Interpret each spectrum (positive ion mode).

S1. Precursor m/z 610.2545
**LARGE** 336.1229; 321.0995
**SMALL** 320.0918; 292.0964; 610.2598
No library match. Tentative formulas, best first: C35H36N3O7+ (score 0.17, explains 100%). Energy setting: 27.5.

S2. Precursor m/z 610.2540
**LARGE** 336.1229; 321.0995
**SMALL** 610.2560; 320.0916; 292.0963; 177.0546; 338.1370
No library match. Tentative formulas, best first: C35H36N3O7+ (score 0.09, explains 100%). Energy setting: 27.5.

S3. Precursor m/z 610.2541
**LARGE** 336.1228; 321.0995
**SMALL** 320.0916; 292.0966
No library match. Tentative formulas, best first: C35H36N3O7+ (score 0.13, explains 100%). Energy setting: 27.5.

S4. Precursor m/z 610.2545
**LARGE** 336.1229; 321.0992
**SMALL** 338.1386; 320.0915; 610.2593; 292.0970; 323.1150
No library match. Tentative formulas, best first: C35H36N3O7+ (score 0.09, explains 95%). Energy setting: 27.5.

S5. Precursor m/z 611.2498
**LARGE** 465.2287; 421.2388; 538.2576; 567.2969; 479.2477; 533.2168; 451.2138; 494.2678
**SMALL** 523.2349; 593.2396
Ion formula probably C34H35N4O7+. Class: Tetrapyrroles and derivatives. Confidence 0.82. Energy setting: 27.5.
Peak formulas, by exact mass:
  451.2138 C28H27N4O2+ loss of C6H8O5
  479.2477 C32H33NO3+•
  494.2678 C31H34N4O2+•
  523.2349 C31H31N4O4+ loss of C3H4O3
  538.2576 C32H34N4O4+•
  593.2396 C34H33N4O6+ loss of H2O
Structure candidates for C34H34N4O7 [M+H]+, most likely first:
  C=Cc1c(C)c2cc3nc(c(CC(=O)O)c4[nH]c(cc5nc(cc1[nH]2)C(C=O)=C5CC)c(C)c4C(=O)O)C(CCC(=O)O)C3C, p=0.15
  C=Cc1c2[nH]c(c1C)C=C1N=C(C(=C(O)C(=O)O)C3=NC(=CC4=NC(=C2)C(C)=C4CC)C(C)=C3C(=O)O)C(CCC(=O)O)C1C, p=0.03
  other, p=0.82

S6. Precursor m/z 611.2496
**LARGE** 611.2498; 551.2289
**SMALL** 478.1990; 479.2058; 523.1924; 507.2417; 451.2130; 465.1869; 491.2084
Ion formula probably C34H35N4O7+. Confidence 0.63. Energy setting: 27.5.
Peak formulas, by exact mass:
  479.2058 C28H31O7+ loss of C6H4N4
  551.2289 C32H31N4O5+ loss of C2H4O2
  611.2498 C34H35N4O7+ precursor

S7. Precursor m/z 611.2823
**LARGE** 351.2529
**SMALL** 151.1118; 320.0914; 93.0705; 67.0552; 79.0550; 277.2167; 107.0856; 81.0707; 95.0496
A weak lead: PI 18:2, C27H47O13P, [M+H]+. Confidence 0.77. Energy setting: 27.5.
Peak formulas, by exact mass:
  67.0552 C5H7+
  79.0550 C6H7+
  81.0707 C6H9+
  93.0705 C7H9+
  95.0496 C6H7O+
  107.0856 C8H11+
  151.1118 C10H15O+
  277.2167 C18H29O2+
  351.2529 C21H35O4+

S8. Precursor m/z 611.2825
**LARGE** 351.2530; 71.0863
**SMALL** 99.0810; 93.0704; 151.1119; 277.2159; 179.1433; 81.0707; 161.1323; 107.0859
A weak lead: PI 18:2, C27H47O13P, [M+H]+. Confidence 0.78. Energy setting: 27.5.
Peak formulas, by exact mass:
  71.0863 C5H11+
  81.0707 C6H9+
  93.0704 C7H9+
  99.0810 C6H11O+
  107.0859 C8H11+
  151.1119 C10H15O+
  161.1323 C12H17+
  179.1433 C12H19O+
  277.2159 C18H29O2+
  351.2530 C21H35O4+

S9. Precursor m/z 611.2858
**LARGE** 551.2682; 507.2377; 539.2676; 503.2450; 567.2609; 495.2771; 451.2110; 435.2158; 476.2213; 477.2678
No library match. Tentative formulas, best first: C35H39N4O6+ (score 0.22, explains 100%). Energy setting: 27.5.

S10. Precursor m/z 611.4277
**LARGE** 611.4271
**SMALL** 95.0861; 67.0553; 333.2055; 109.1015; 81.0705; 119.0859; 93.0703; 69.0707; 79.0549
Ion formula probably C36H60NaO6+. Energy setting: 27.5.
Peak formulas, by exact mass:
  67.0553 C5H7+
  69.0707 C5H9+
  79.0549 C6H7+
  81.0705 C6H9+
  93.0703 C7H9+
  95.0861 C7H11+
  109.1015 C8H13+
  119.0859 C9H11+
  333.2055 C20H29O4+
  611.4271 C36H60NaO6+ precursor

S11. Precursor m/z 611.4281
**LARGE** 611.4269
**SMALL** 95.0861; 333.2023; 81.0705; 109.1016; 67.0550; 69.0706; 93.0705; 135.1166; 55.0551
Ion formula probably C36H60NaO6+. Energy setting: 27.5.
Peak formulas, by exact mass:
  55.0551 C4H7+
  67.0550 C5H7+
  69.0706 C5H9+
  81.0705 C6H9+
  93.0705 C7H9+
  95.0861 C7H11+
  109.1016 C8H13+
  135.1166 C10H15+
  611.4269 C36H60NaO6+ precursor

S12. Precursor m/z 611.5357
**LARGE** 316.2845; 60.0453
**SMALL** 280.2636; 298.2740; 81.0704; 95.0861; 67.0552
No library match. No confident formula. By mass alone: 95.0861 C7H11+, 81.0704 C6H9+. Energy setting: 27.5.

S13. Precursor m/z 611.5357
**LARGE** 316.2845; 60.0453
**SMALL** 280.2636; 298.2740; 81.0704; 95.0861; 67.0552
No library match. No confident formula. By mass alone: 95.0861 C7H11+, 81.0704 C6H9+. Energy setting: 27.5.

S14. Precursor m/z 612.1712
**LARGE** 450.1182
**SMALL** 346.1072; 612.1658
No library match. Tentative formulas, best first: C30H30NO13+ (score 0.71, explains 93%). Assuming C30H30NO13+: peaks explained: 450.1182 C24H20NO8+, 346.1072 C21H16NO4+. Mass differences fit C6H10O5 to 450.1182. Energy setting: 27.5.

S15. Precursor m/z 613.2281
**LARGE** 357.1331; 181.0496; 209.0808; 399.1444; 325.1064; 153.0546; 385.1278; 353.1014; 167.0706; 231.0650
Ion C32H37O12+, likely [M+H]+ of C32H36O12; structure open. Confidence 0.75. Energy setting: 27.5.
Peak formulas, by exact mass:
  153.0546 C8H9O3+
  167.0706 C9H11O3+
  181.0496 C9H9O4+
  209.0808 C11H13O4+
  231.0650 C13H11O4+
  325.1064 C19H17O5+
  353.1014 C20H17O6+
  357.1331 C20H21O6+
  385.1278 C21H21O7+
  399.1444 C22H23O7+
Structure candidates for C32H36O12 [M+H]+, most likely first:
  Filixic acid ABA, CCCC(=O)c1c(O)c(CC2=C(O)C(C)(C)C(=O)C(C(C)=O)=C2O)c(O)c(CC2=C(O)C(C)(C)C(=O)C(C(C)=O)=C2O)c1O, p=0.38
  other, p=0.62

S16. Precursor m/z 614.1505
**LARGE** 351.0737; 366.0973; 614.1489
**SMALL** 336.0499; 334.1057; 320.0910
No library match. Tentative formulas, best first: C29H28NO14+ (score 0.82, explains 100%). Assuming C29H28NO14+: main product ions: 366.0973 C20H16NO6+, 336.0499 C18H10NO6+, 320.0910 C19H14NO4+. Energy setting: 27.5.

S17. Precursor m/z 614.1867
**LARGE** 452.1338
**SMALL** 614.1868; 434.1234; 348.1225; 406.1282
Ion formula probably C30H32NO13+. Confidence 0.57. Energy setting: 27.5.
Peak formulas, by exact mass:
  348.1225 C21H18NO4+
  406.1282 C23H20NO6+
  434.1234 C24H20NO7+ loss of C6H12O6
  452.1338 C24H22NO8+ loss of C6H10O5
  614.1868 C30H32NO13+ precursor

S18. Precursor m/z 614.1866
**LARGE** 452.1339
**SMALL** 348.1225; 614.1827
Ion formula probably C30H32NO13+. Confidence 0.57. Energy setting: 27.5.
Peak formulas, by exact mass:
  348.1225 C21H18NO4+
  452.1339 C24H22NO8+ loss of C6H10O5
  614.1827 C30H32NO13+ precursor

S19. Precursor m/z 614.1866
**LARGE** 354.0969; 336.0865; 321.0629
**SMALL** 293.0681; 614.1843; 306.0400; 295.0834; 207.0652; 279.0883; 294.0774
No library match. Tentative formulas, best first: C30H32NO13+ (score 0.71, explains 100%). Assuming C30H32NO13+: peaks explained: 354.0969 C19H16NO6+, 336.0865 C19H14NO5+, 294.0774 C17H12NO4+, 207.0652 C11H11O4+. Energy setting: 27.5.

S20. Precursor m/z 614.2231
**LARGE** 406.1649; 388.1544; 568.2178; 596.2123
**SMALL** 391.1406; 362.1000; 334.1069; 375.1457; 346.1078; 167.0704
Ion C31H36NO12+, likely [M+H]+ of C31H35NO12; structure open. Confidence 0.71. Energy setting: 27.5.
Peak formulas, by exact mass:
  167.0704 C9H11O3+
  334.1069 C20H16NO4+
  346.1078 C21H16NO4+
  375.1457 C20H23O7+
  388.1544 C24H22NO4+
  391.1406 C20H23O8+
  406.1649 C24H24NO5+
  568.2178 C30H34NO10+ loss of CH2O2
  596.2123 C31H34NO11+ loss of H2O

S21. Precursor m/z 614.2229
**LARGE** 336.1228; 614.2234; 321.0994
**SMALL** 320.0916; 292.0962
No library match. Tentative formulas, best first: C31H36NO12+ (score 0.62, explains 100%). Assuming C31H36NO12+: peaks explained: 336.1228 C20H18NO4+, 320.0916 C19H14NO4+, 292.0962 C18H14NO3+. Energy setting: 27.5.

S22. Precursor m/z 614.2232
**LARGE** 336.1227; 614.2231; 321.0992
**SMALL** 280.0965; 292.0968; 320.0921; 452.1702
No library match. Tentative formulas, best first: C31H36NO12+ (score 0.61, explains 100%). Assuming C31H36NO12+: fragment formulas: 452.1702 C25H26NO7+, 336.1227 C20H18NO4+, 320.0921 C19H14NO4+, 292.0968 C18H14NO3+, 280.0965 C17H14NO3+. Energy setting: 27.5.

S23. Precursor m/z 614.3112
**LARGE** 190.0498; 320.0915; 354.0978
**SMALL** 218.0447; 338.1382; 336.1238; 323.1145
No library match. Tentative formulas, best first: C37H44NO7+ (score 0.48, explains 81%). Energy setting: 27.5.

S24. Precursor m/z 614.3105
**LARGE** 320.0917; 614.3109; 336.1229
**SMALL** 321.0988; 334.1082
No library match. Tentative formulas, best first: C37H44NO7+ (score 0.46, explains 92%). Energy setting: 27.5.

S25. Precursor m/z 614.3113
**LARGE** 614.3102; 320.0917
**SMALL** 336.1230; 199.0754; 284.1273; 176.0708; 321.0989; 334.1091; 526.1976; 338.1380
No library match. Tentative formulas, best first: C37H44NO7+ (score 0.39, explains 98%). Energy setting: 27.5.

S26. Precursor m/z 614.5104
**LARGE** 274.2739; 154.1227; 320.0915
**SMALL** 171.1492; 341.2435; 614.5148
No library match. Tentative formulas, best first: C34H68N3O6+ (score 0.28, explains 97%). By mass alone: 171.1492 C9H19N2O+, 154.1227 C9H16NO+. Energy setting: 27.5.

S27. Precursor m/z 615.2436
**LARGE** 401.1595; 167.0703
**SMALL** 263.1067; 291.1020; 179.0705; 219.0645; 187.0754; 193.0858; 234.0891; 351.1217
Ion C32H39O12+, likely [M+H]+ of C32H38O12; structure open. Class: Furanoid lignans. Confidence 0.77. Energy setting: 27.5.
Peak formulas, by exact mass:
  167.0703 C9H11O3+
  179.0705 C10H11O3+
  187.0754 C12H11O2+
  193.0858 C11H13O3+
  219.0645 C12H11O4+
  263.1067 C18H15O2+
  291.1020 C19H15O3+
  351.1217 C21H19O5+
  401.1595 C22H25O7+

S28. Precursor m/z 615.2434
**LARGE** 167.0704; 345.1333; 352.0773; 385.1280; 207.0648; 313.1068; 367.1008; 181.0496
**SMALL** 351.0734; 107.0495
Ion formula probably C32H39O12+. Confidence 0.60. Energy setting: 27.5.
Peak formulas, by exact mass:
  107.0495 C7H7O+
  167.0704 C9H11O3+
  181.0496 C9H9O4+
  207.0648 C11H11O4+
  313.1068 C18H17O5+
  345.1333 C19H21O6+
  385.1280 C21H21O7+

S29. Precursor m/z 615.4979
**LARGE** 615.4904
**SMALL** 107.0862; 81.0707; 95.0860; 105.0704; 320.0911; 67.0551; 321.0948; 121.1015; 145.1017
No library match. No confident formula. By mass alone: 145.1017 C11H13+, 121.1015 C9H13+, 107.0862 C8H11+, 105.0704 C8H9+, 95.0860 C7H11+. Energy setting: 27.5.

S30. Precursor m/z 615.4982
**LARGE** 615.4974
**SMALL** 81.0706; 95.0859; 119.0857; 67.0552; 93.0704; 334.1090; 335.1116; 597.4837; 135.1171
Ion formula probably C39H67O5+. Confidence 0.83. Energy setting: 27.5.
Peak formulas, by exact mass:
  67.0552 C5H7+
  81.0706 C6H9+
  93.0704 C7H9+
  95.0859 C7H11+
  119.0857 C9H11+
  135.1171 C10H15+
  615.4974 C39H67O5+ precursor

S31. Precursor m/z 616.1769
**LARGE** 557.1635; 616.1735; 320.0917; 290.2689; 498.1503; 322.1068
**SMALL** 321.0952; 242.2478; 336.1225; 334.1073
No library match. Tentative formulas, best first: C24H36NNaO14P+ (score 0.41, explains 91%). Energy setting: 27.5.

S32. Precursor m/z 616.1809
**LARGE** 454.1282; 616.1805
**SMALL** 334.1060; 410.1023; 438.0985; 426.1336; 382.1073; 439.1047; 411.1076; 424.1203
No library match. Tentative formulas, best first: C33H30NO11+ (score 0.52, explains 93%). Assuming C33H30NO11+: main product ions: 454.1282 C27H20NO6+, 438.0985 C26H16NO6+, 426.1336 C26H20NO5+, 411.1076 C22H19O8+, 410.1023 C25H16NO5+, 382.1073 C24H16NO4+. Mass differences fit C6H10O5 to 454.1282. Energy setting: 27.5.

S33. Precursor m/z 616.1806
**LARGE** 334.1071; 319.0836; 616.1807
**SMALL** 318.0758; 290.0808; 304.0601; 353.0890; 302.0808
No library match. Tentative formulas, best first: C33H30NO11+ (score 0.44, explains 100%). Energy setting: 27.5.

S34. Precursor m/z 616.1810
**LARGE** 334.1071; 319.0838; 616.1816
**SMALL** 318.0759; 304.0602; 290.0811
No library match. Tentative formulas, best first: C33H30NO11+ (score 0.55, explains 100%). Assuming C33H30NO11+: assigned ions: 334.1071 C20H16NO4+, 318.0759 C19H12NO4+, 304.0602 C18H10NO4+, 290.0811 C18H12NO3+. Energy setting: 27.5.

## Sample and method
Study organism: Coptis chinensis
Mass spectrometer: Q Exactive
Title: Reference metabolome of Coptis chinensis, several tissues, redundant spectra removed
